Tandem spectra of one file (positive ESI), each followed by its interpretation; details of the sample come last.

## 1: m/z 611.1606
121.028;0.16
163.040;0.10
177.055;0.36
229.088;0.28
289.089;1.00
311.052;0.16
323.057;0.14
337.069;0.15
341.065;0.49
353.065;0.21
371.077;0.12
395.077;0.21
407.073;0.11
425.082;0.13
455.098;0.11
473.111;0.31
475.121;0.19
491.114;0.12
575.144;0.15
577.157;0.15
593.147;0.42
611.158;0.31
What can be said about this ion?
Ion formula C27H31O16+; adduct and structure open. Eluted at 85 s.

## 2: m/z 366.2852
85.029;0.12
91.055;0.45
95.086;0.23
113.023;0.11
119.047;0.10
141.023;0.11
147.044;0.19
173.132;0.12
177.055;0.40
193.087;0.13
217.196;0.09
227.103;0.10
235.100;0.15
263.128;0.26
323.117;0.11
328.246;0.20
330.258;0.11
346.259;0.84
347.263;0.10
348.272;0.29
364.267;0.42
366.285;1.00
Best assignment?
Low-mass fragments fit 113.023 C5H5O3+, 91.055 C7H7+, 85.029 C4H5O2+. Eluted at 108 s.

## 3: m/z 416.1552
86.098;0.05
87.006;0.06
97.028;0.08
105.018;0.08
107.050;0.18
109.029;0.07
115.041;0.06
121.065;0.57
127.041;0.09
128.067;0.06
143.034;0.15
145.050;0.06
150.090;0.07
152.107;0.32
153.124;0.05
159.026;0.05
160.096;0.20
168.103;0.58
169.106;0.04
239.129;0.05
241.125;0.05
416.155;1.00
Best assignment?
Low-mass fragments fit 160.096 C7H14NO3+, 152.107 C9H14NO+, 143.034 C6H7O4+, 121.065 C8H9O+, 109.029 C6H5O2+, 107.050 C7H7O+, 97.028 C5H5O2+. Eluted at 110 s.

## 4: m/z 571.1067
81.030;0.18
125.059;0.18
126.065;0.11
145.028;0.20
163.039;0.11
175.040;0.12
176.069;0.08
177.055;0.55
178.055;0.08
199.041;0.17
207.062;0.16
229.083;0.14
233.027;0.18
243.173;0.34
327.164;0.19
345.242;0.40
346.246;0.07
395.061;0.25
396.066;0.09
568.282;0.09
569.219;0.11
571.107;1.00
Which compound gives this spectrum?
Ion formula probably C25H24NaO14+. (p = 0.87). Eluted at 124 s.
Peak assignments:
m/z 81.030 C3H6NaO+
m/z 125.059 C7H9O2+
m/z 145.028 C9H5O2+
m/z 163.039 C9H7O3+
m/z 175.040 C10H7O3+
m/z 177.055 C10H9O3+
m/z 229.083 C12H14NaO3+
m/z 233.027 C6H10NaO8+
m/z 395.061 C17H15O11+
m/z 571.107 C25H24NaO14+ (precursor)

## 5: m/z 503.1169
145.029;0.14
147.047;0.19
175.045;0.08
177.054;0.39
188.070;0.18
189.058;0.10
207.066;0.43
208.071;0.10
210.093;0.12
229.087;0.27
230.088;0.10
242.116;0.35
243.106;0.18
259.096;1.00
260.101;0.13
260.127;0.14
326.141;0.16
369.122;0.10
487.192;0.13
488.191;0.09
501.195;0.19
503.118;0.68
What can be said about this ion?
Ion formula C22H24NaO12+; adduct and structure open. Another ion of the same compound would help confirm this. Eluted at 125 s.

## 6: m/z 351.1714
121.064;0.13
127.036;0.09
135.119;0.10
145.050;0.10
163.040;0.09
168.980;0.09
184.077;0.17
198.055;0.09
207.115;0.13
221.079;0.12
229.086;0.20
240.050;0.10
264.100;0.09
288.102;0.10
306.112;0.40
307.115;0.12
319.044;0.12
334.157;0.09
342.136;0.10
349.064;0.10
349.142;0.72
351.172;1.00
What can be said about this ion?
Losses from the precursor: C2H7N to 306.112. Low-mass fragments fit 145.050 C6H9O4+. Eluted at 134 s.

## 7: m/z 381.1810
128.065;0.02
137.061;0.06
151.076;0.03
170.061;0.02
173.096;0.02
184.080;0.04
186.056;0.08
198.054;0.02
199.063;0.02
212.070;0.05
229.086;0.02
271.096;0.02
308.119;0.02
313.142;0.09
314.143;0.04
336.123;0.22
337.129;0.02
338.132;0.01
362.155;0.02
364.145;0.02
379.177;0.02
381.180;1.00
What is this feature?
Ion C22H25N2O4+, likely [M+H]+ of C22H24N2O4; structure open. (p = 0.80). Eluted at 136 s.
Peak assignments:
m/z 151.076 C9H11O2+
m/z 170.061 C11H8NO+
m/z 173.096 C12H13O+
m/z 186.056 C11H8NO2+
m/z 199.063 C12H9NO2+•
m/z 212.070 C13H10NO2+
m/z 229.086 C14H13O3+
m/z 271.096 C16H15O4+
m/z 336.123 C20H18NO4+

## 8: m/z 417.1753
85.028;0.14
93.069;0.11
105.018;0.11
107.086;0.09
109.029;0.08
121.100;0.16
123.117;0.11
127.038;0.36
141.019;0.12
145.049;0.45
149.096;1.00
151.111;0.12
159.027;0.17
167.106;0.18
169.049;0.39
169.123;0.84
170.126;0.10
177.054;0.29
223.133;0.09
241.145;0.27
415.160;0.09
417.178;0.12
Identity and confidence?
Ion C19H29O10+, likely [M+H]+ of C19H28O10; structure open. This scan alone may not settle the call. (p = 0.73). Eluted at 138 s.
Peak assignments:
m/z 85.028 C4H5O2+
m/z 93.069 C7H9+
m/z 105.018 C3H5O4+
m/z 107.086 C8H11+
m/z 109.029 C6H5O2+
m/z 123.117 C9H15+
m/z 141.019 C6H5O4+
m/z 145.049 C6H9O4+
m/z 149.096 C10H13O+
m/z 151.111 C10H15O+
m/z 169.049 C8H9O4+
m/z 169.123 C10H17O2+
m/z 223.133 C13H19O3+
m/z 417.178 C19H29O10+ (precursor)

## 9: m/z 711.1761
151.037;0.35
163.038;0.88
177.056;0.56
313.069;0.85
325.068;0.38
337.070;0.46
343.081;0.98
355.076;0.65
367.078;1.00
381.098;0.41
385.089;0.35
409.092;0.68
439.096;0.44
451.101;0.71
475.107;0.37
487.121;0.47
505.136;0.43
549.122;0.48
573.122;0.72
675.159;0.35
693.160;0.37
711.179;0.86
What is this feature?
Ion C31H35O19+, likely [M+H]+ of C31H34O19; structure open. Eluted at 141 s.

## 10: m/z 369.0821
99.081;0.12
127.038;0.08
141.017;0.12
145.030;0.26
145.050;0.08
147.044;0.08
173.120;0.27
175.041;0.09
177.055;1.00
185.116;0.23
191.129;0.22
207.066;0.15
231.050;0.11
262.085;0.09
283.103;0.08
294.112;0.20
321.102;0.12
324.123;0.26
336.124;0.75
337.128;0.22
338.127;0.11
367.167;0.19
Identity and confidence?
Ion formula probably C16H17O10+. Much of the strong signal is not assigned to this ion. Eluted at 144 s.

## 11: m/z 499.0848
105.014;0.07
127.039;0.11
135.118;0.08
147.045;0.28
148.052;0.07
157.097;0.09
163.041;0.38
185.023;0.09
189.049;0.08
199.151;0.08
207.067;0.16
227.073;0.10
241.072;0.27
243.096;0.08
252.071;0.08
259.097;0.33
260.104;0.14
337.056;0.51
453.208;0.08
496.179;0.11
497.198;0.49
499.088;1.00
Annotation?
Low-mass fragments fit 157.097 C7H13N2O2+, 127.039 C6H7O3+. Eluted at 144 s.

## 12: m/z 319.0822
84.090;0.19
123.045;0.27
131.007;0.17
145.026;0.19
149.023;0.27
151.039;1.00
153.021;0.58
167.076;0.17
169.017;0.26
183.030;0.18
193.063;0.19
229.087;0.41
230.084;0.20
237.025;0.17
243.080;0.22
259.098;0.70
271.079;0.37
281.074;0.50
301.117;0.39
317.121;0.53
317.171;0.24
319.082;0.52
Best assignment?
Losses from the precursor: CH4S to 271.079. Eluted at 148 s.

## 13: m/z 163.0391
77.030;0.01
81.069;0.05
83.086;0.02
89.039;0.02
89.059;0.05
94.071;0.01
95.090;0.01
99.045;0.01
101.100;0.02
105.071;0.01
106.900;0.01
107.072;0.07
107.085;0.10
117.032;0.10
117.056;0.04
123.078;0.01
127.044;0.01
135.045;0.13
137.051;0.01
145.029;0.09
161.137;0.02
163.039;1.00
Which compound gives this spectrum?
Ion formula C9H7O3+; adduct and structure open. Eluted at 150 s.

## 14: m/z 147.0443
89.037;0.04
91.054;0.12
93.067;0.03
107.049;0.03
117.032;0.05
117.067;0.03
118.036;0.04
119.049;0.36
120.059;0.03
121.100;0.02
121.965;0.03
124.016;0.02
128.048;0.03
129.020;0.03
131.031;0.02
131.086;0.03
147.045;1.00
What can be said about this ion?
Ion formula C9H7O2+; adduct and structure open. This scan alone may not settle the call. (p = 0.98). Eluted at 188 s.
Peak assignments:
m/z 91.054 C7H7+
m/z 119.049 C8H7O+
m/z 147.045 C9H7O2+ (precursor)

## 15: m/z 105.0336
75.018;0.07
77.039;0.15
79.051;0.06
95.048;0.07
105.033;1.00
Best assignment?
Ion C7H5O+, likely [M+H]+ of C7H4O; structure open. Eluted at 192 s.

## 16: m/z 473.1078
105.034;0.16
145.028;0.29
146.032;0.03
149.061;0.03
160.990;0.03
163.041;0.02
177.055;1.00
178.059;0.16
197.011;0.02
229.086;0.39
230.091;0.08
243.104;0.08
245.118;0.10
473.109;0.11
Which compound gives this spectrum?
Ion formula probably C23H21O11+. (p = 0.58). Eluted at 193 s.
Peak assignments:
m/z 105.034 C7H5O+
m/z 145.028 C9H5O2+
m/z 177.055 C10H9O3+
m/z 229.086 C14H13O3+
m/z 245.118 C15H17O3+
m/z 473.109 C23H21O11+ (precursor)

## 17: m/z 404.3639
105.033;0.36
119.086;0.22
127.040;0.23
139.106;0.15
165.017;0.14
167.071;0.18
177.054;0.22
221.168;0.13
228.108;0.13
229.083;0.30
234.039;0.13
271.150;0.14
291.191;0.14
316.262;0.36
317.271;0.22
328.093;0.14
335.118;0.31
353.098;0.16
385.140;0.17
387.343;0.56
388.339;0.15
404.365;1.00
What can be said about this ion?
Low-mass fragments fit 167.071 C9H11O3+, 119.086 C9H11+. Eluted at 202 s.

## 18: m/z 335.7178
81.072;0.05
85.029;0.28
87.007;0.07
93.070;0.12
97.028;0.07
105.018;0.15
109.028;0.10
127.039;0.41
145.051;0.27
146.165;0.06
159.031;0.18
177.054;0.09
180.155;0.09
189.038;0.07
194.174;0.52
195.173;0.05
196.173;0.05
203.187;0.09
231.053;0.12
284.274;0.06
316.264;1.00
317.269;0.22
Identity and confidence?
Low-mass fragments fit 127.039 C6H7O3+, 109.028 C6H5O2+, 105.018 C3H5O4+, 93.070 C7H9+, 87.007 C3H3O3+, 85.029 C4H5O2+. Eluted at 202 s.

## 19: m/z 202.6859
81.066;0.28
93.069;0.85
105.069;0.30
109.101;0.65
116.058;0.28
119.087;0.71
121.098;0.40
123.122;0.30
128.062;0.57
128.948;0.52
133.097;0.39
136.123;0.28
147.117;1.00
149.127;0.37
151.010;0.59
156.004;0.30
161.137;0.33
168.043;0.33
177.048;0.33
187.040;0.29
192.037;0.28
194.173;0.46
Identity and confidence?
No annotation. Eluted at 203 s.

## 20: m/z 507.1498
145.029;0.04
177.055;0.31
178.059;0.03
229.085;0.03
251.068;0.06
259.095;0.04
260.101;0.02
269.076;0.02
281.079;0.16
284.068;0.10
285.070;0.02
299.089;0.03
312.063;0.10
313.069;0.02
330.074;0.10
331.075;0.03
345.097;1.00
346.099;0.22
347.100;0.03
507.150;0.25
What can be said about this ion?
Tentatively COc1cc(-c2cc(=O)c3c(O)c(OC)c(OC)cc3o2)ccc1OC1OC(CO)C(O)C(O)C1O or a related isomer (C24H26O12, [M+H]+). (p = 0.52). Eluted at 209 s.
Peak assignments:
m/z 177.055 C10H9O3+
m/z 312.063 C17H12O6+•
m/z 345.097 C18H17O7+
m/z 507.150 C24H27O12+ (precursor)

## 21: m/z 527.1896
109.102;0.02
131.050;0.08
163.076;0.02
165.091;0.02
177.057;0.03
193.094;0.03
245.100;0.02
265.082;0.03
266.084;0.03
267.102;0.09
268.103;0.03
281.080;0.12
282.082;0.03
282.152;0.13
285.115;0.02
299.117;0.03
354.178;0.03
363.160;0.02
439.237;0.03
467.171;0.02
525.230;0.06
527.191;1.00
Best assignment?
Ion formula probably C26H32NaO10+. Another ion of the same compound would help confirm this. Eluted at 217 s.

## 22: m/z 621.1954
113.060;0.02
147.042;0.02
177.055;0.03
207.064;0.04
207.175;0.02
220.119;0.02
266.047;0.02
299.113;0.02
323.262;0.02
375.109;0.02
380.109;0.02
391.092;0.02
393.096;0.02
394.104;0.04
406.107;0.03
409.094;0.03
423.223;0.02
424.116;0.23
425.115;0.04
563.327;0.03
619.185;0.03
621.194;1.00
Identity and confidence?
Ion formula probably C31H34NaO12+. (p = 0.59). Eluted at 219 s.
Peak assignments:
m/z 113.060 C6H9O2+
m/z 147.042 C7H8NaO2+
m/z 177.055 C10H9O3+
m/z 207.064 C9H12NaO4+
m/z 299.113 C14H19O7+
m/z 375.109 C19H19O8+
m/z 394.104 C22H18O7+•
m/z 424.116 C23H20O8+•
m/z 621.194 C31H34NaO12+ (precursor)

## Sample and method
Source: Citrus sinensis
MS platform: maXis 4G
Preparation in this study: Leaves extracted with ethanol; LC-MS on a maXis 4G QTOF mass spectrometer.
Method: maXis 4G LC-MS
Extract: ethanol
Material: leaf
Study: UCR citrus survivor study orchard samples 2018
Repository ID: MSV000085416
